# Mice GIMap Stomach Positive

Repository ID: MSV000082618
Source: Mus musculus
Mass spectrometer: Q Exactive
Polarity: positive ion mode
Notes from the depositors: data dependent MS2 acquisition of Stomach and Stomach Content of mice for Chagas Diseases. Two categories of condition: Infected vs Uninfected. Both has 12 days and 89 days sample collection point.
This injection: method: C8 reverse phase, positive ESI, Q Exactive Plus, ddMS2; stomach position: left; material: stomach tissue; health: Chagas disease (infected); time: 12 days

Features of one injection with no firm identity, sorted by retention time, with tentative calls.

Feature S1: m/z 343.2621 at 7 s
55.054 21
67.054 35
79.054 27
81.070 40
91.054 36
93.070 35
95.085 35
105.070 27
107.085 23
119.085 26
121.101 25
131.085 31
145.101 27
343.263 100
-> Fragments with one fitting formula: 145.101 C11H13+, 131.085 C10H11+, 121.101 C9H13+, 119.085 C9H11+, 107.085 C8H11+, 105.070 C8H9+, 95.085 C7H11+, 93.070 C7H9+, 91.054 C7H7+, 81.070 C6H9+, 79.054 C6H7+, 67.054 C5H7+, 55.054 C4H7+. Often a marker: 91.054 (benzyl or tropylium); isomers are possible.

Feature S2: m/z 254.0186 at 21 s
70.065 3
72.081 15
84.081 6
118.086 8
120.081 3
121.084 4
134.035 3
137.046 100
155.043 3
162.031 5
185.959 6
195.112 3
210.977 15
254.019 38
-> Fragments with one fitting formula: 137.046 C5H5N4O+.

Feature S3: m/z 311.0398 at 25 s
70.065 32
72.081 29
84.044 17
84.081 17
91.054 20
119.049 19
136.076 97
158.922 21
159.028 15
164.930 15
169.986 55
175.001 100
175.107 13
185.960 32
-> Fragments with one fitting formula: 91.054 C7H7+, 84.081 C5H10N+, 84.044 C4H6NO+, 72.081 C4H10N+, 70.065 C4H8N+. Often a marker: 91.054 (benzyl or tropylium), 84.081 (lysine or pipecolate immonium), 84.044 (glutamate or glutamine fragment); isomers are possible.

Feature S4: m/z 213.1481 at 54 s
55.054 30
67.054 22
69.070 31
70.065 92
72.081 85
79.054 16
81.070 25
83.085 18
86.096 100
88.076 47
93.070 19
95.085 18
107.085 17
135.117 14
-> Fragments with one fitting formula: 135.117 C10H15+, 107.085 C8H11+, 95.085 C7H11+, 93.070 C7H9+, 83.085 C6H11+, 81.070 C6H9+, 79.054 C6H7+, 69.070 C5H9+, 67.054 C5H7+, 55.054 C4H7+.

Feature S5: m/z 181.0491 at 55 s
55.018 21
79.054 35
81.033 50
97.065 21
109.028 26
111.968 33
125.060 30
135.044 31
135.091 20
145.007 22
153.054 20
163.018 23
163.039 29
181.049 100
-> Losses from the precursor: H2O to 163.039, CO to 153.054, CH2O2 to 135.044. Fragments with one fitting formula: 153.054 C8H9O3+, 125.060 C7H9O2+, 109.028 C6H5O2+, 81.033 C5H5O+, 79.054 C6H7+, 55.018 C3H3O+.

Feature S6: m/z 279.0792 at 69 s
67.054 10 C5H7+
70.065 25 C4H8N+
81.070 12 C6H9+
86.006 42 C3H4NS+
95.085 12 C7H11+
100.021 10 C4H6NS+
132.011 75 C4H6NO2S+
134.060 16 C8H8NO+
146.060 11 C9H8NO+
148.075 100 C9H10NO+
149.023 52 C8H5O3+
174.079 10 C10H10N2O+•
190.032 30 C10H8NOS+ (C3H7NO2 lost)
219.057 24
-> [M+H]+ of C13H14N2O3S, probably O=C(O)C1CSC(Cc2c[nH]c3ccc(O)cc23)N1. Estimated probability 0.71.
Ranked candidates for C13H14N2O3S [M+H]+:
  0.71 O=C(O)C1CSC(Cc2c[nH]c3ccc(O)cc23)N1
  0.29 none of these

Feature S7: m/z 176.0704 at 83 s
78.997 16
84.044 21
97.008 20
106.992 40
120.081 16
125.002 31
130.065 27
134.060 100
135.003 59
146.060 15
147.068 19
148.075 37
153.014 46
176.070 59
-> C10H10NO2+; most likely C10H9NO2 as [M+H]+. No structure assigned.

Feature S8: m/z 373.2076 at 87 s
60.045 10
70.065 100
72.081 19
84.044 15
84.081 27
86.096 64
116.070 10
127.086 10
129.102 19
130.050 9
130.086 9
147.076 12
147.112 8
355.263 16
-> Tentative formulas, best first: C16H29N4O6+ (score 0.90, explains 95%). Top candidate: [M+H]+ of C16H28N4O6. Under C16H29N4O6+: fragments: 147.112 C6H15N2O2+, 147.076 C5H11N2O3+, 130.086 C6H12NO2+, 130.050 C5H8NO3+, 129.102 C6H13N2O+, 127.086 C6H11N2O+, 116.070 C5H10NO2+, 86.096 C5H12N+, 84.081 C5H10N+, 84.044 C4H6NO+, 72.081 C4H10N+, 70.065 C4H8N+, 60.045 C2H6NO+.

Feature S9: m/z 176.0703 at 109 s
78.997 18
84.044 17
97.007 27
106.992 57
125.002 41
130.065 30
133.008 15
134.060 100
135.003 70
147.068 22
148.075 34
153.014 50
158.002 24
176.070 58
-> C10H10NO2+; most likely C10H9NO2 as [M+H]+. No structure assigned.

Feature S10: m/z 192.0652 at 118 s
55.935 5
58.995 10
86.990 5
88.039 13 C3H6NO2+
90.948 7
100.021 17
105.000 6
123.964 11
132.958 7
133.966 12
146.027 46
146.060 100 C9H8NO+ (CH2O2 lost)
151.976 9
192.065 11 C10H10NO3+ (precursor)
-> [M+H]+ of C10H9NO3; probably 5-hydroxyindole-3-acetic acid, O=C(O)Cc1c[nH]c2ccc(O)cc12 or a near isomer. Estimated probability 0.71.
Ranked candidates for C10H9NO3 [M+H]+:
  0.18 5-hydroxyindole-3-acetic acid, O=C(O)Cc1c[nH]c2ccc(O)cc12
  0.07 (2-oxo-2,3-dihydro-1H-indol-3-yl)acetic acid, O=C(O)CC1C(O)=Nc2ccccc21
  0.75 none of these

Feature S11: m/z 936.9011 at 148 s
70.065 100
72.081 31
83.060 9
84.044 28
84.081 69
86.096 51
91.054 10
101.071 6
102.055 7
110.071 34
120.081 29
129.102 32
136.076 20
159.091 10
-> Fragments with one fitting formula: 159.091 C10H11N2+, 136.076 C8H10NO+, 129.102 C6H13N2O+, 120.081 C8H10N+, 110.071 C5H8N3+, 102.055 C4H8NO2+, 101.071 C4H9N2O+, 91.054 C7H7+, 86.096 C5H12N+, 84.081 C5H10N+, 84.044 C4H6NO+, 83.060 C4H7N2+, 72.081 C4H10N+, 70.065 C4H8N+. Often a marker: 136.076 (tyrosine immonium), 120.081 (phenylalanine immonium), 110.071 (histidine immonium); isomers are possible.

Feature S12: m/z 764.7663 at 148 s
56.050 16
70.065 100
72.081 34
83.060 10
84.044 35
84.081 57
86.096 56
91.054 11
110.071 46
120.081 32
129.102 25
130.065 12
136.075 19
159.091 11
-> Fragments with one fitting formula: 159.091 C10H11N2+, 136.075 C8H10NO+, 130.065 C9H8N+, 129.102 C6H13N2O+, 120.081 C8H10N+, 110.071 C5H8N3+, 91.054 C7H7+, 86.096 C5H12N+, 84.081 C5H10N+, 84.044 C4H6NO+, 83.060 C4H7N2+, 72.081 C4H10N+, 70.065 C4H8N+, 56.050 C3H6N+. Often a marker: 136.075 (tyrosine immonium), 120.081 (phenylalanine immonium), 110.071 (histidine immonium); isomers are possible.

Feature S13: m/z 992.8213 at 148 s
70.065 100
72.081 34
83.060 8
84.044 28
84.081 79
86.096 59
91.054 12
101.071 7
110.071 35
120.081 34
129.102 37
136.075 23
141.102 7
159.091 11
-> Fragments with one fitting formula: 159.091 C10H11N2+, 141.102 C7H13N2O+, 136.075 C8H10NO+, 129.102 C6H13N2O+, 120.081 C8H10N+, 110.071 C5H8N3+, 101.071 C4H9N2O+, 91.054 C7H7+, 86.096 C5H12N+, 84.081 C5H10N+, 84.044 C4H6NO+, 83.060 C4H7N2+, 72.081 C4H10N+, 70.065 C4H8N+. Often a marker: 136.075 (tyrosine immonium), 120.081 (phenylalanine immonium), 110.071 (histidine immonium); isomers are possible.

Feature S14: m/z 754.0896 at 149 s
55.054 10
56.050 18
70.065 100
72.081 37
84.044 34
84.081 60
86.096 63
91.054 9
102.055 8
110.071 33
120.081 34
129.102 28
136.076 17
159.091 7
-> Fragments with one fitting formula: 159.091 C10H11N2+, 136.076 C8H10NO+, 129.102 C6H13N2O+, 120.081 C8H10N+, 110.071 C5H8N3+, 102.055 C4H8NO2+, 91.054 C7H7+, 86.096 C5H12N+, 84.081 C5H10N+, 84.044 C4H6NO+, 72.081 C4H10N+, 70.065 C4H8N+, 56.050 C3H6N+, 55.054 C4H7+. Often a marker: 136.076 (tyrosine immonium), 120.081 (phenylalanine immonium), 110.071 (histidine immonium); isomers are possible.

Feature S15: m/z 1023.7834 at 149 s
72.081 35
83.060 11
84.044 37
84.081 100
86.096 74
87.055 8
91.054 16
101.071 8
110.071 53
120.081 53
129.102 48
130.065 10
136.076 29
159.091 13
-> Fragments with one fitting formula: 159.091 C10H11N2+, 136.076 C8H10NO+, 130.065 C9H8N+, 129.102 C6H13N2O+, 120.081 C8H10N+, 110.071 C5H8N3+, 101.071 C4H9N2O+, 91.054 C7H7+, 87.055 C3H7N2O+, 86.096 C5H12N+, 84.081 C5H10N+, 84.044 C4H6NO+, 83.060 C4H7N2+, 72.081 C4H10N+. Often a marker: 136.076 (tyrosine immonium), 120.081 (phenylalanine immonium), 110.071 (histidine immonium); isomers are possible.

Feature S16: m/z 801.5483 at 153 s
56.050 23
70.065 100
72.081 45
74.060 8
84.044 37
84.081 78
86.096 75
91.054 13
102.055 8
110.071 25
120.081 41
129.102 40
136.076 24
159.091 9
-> Fragments with one fitting formula: 159.091 C10H11N2+, 136.076 C8H10NO+, 129.102 C6H13N2O+, 120.081 C8H10N+, 110.071 C5H8N3+, 102.055 C4H8NO2+, 91.054 C7H7+, 86.096 C5H12N+, 84.081 C5H10N+, 84.044 C4H6NO+, 74.060 C3H8NO+, 72.081 C4H10N+, 70.065 C4H8N+, 56.050 C3H6N+. Often a marker: 136.076 (tyrosine immonium), 120.081 (phenylalanine immonium), 110.071 (histidine immonium); isomers are possible.

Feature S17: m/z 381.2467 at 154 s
59.049 100 C3H7O+
67.054 14 C5H7+
72.081 18
81.070 11 C6H9+
91.054 12 C7H7+
93.070 11 C7H9+
95.085 11 C7H11+
103.075 10 C5H11O2+
131.070 62 C6H11O3+
145.028 15 C9H5O2+
147.044 40 C9H7O2+
177.055 29 C10H9O3+
235.144 17
363.303 20
-> Tentative composition C18H37O8+. Estimated probability 0.55.
Ranked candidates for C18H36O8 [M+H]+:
  0.12 CC(O)COC(C)COC(C)COC(C)C(=O)OC(C)COC(C)CO
  0.08 CC(O)COC(C)COC(C)COC(C)COC(C)COC(C)C(=O)O (in silico)
  0.80 none of these

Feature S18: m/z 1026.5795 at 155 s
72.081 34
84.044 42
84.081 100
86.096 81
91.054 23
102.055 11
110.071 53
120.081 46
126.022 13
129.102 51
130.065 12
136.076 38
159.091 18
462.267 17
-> Fragments with one fitting formula: 159.091 C10H11N2+, 136.076 C8H10NO+, 130.065 C9H8N+, 129.102 C6H13N2O+, 120.081 C8H10N+, 110.071 C5H8N3+, 102.055 C4H8NO2+, 91.054 C7H7+, 86.096 C5H12N+, 84.081 C5H10N+, 84.044 C4H6NO+, 72.081 C4H10N+. Often a marker: 159.091 (tryptophan immonium), 136.076 (tyrosine immonium), 120.081 (phenylalanine immonium); isomers are possible.

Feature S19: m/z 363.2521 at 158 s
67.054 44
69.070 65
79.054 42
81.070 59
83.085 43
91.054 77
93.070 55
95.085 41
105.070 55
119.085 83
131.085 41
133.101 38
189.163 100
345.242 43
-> Losses from the precursor: H2O to 345.242. Fragments with one fitting formula: 133.101 C10H13+, 131.085 C10H11+, 119.085 C9H11+, 105.070 C8H9+, 95.085 C7H11+, 93.070 C7H9+, 91.054 C7H7+, 83.085 C6H11+, 81.070 C6H9+, 79.054 C6H7+, 69.070 C5H9+, 67.054 C5H7+. Often a marker: 91.054 (benzyl or tropylium); isomers are possible.

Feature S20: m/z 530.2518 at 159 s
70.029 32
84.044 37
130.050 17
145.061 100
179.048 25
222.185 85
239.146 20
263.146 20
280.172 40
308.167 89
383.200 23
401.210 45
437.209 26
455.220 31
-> Tentative formulas, best first: C24H40N3O8S+ (score 0.69, explains 100%). Top candidate: [M+H]+ of C24H39N3O8S. Under C24H40N3O8S+: assigned ions: 455.220 C22H35N2O6S+, 437.209 C22H33N2O5S+, 401.210 C19H33N2O5S+, 383.200 C19H31N2O4S+, 308.167 C17H26NO2S+, 280.172 C16H26NOS+, 263.146 C16H23OS+, 239.146 C14H23OS+, 222.185 C14H24NO+, 145.061 C5H9N2O3+, 130.050 C5H8NO3+, 84.044 C4H6NO+, 70.029 C3H4NO+. Losses from the precursor: C2H5NO2 to 455.220, C5H7NO3 to 401.210.

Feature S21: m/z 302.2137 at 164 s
55.054 24 C4H7+
67.054 66 C5H7+
69.070 42 C5H9+
81.070 100 C6H9+
86.096 45 C5H12N+
95.085 87 C7H11+
109.101 59 C8H13+
133.101 31 C10H13+
143.118 33
165.164 88 C12H21+
189.163 83 C14H21+
207.174 55 C14H23O+ (C2H9NOS lost)
285.188 50 C16H29O2S+ (NH3 lost)
302.218 29
-> Tentative composition C16H32NO2S+. Estimated probability 0.81.

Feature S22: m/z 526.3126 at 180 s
57.070 32 C4H9+
71.086 20 C5H11+
86.096 51 C5H12N+
88.039 74 C3H6NO2+
98.984 42 H4O4P+
104.107 72 C5H14NO+
106.050 30 C3H8NO3+
125.000 30 C2H6O4P+
155.010 26 C3H8O5P+
184.073 76 C5H15NO4P+
185.077 28
186.078 22
341.304 100 C21H41O3+
421.270 22 C21H42O6P+
-> A weak lead: LPS 18:0, C24H48NO9P, [M+H]+. Estimated probability 0.54.

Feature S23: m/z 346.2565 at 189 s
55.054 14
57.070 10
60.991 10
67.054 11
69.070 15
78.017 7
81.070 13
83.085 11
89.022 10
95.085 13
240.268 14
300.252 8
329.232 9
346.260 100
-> Losses from the precursor: CH2O2 to 300.252. Fragments with one fitting formula: 95.085 C7H11+, 83.085 C6H11+, 81.070 C6H9+, 69.070 C5H9+, 67.054 C5H7+, 57.070 C4H9+, 55.054 C4H7+.

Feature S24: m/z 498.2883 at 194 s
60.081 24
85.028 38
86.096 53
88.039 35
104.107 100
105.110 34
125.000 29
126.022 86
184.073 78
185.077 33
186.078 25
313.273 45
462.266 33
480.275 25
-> Losses from the precursor: 2 H2O to 462.266. Fragments with one fitting formula: 104.107 C5H14NO+, 88.039 C3H6NO2+, 86.096 C5H12N+, 85.028 C4H5O2+, 60.081 C3H10N+. Often a marker: 104.107 (choline), 85.028 (the acylcarnitine marker); isomers are possible.

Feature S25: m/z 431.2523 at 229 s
57.034 2 C3H5O+
57.070 2 C4H9+
67.054 5 C5H7+
81.070 6 C6H9+
95.085 4 C7H11+
113.000 41
134.981 4 CH5NaO4P+
165.091 2 C10H13O2+
167.070 5 C9H11O3+
169.026 43
191.008 8 C4H9NaO5P+
263.237 3 C18H31O+
337.270 4 C19H38NaO3+ (CH3O3P lost)
431.252 100 C20H41NaO6P+ (precursor)
-> Tentative composition C20H41NaO6P+. A better scan would help confirm this. Estimated probability 0.76.
Ranked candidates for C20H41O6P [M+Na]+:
  0.12 CCCCCCCCCCCCCCCC1OCC(COP(=O)(O)OC)O1 (in silico)
  0.88 none of these

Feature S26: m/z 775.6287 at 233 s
60.081 6 C3H10N+
71.073 3
86.096 29 C5H12N+
98.984 4
104.107 3
125.000 22 C2H6O4P+
184.073 100 C5H15NO4P+
185.077 3
-> Probably SM 38:1;O3, C43H88N2O7P, as [M]+. Estimated probability 0.83.

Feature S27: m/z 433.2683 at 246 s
57.070 10 C4H9+
67.054 4 C5H7+
69.070 3 C5H9+
71.085 6 C5H11+
81.070 5 C6H9+
85.101 5 C6H13+
113.000 57
121.101 4 C9H13+
135.117 3 C10H15+
149.023 4
169.026 50
339.285 5
424.287 3
433.268 100 C20H43NaO6P+ (precursor)
-> C20H43NaO6P+; most likely C20H43O6P as [M+Na]+. No structure assigned. Another ion of the same compound would help confirm this. Estimated probability 0.78.

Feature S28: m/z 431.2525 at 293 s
81.070 4 C6H9+
95.086 3 C7H11+
113.000 17
167.070 3 C9H11O3+
169.025 15
191.008 7 C4H9NaO5P+
235.188 2
259.850 2
343.309 2
431.252 100 C20H41NaO6P+ (precursor)
-> Tentative composition C20H41NaO6P+. Estimated probability 0.78.
Ranked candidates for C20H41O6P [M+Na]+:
  0.17 CCCCCCCCCCCCCCCC1OCC(COP(=O)(O)OC)O1 (in silico)
  0.83 none of these

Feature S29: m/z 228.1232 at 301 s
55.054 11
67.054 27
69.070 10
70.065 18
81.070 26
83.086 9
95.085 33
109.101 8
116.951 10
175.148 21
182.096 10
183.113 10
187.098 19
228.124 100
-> Tentative formulas, best first: C11H18NO4+ (score 0.11, explains 54%). Fragments with one fitting formula: 109.101 C8H13+, 95.085 C7H11+, 83.086 C6H11+, 81.070 C6H9+, 70.065 C4H8N+, 69.070 C5H9+, 67.054 C5H7+, 55.054 C4H7+. Often a marker: 70.065 (proline immonium); isomers are possible.
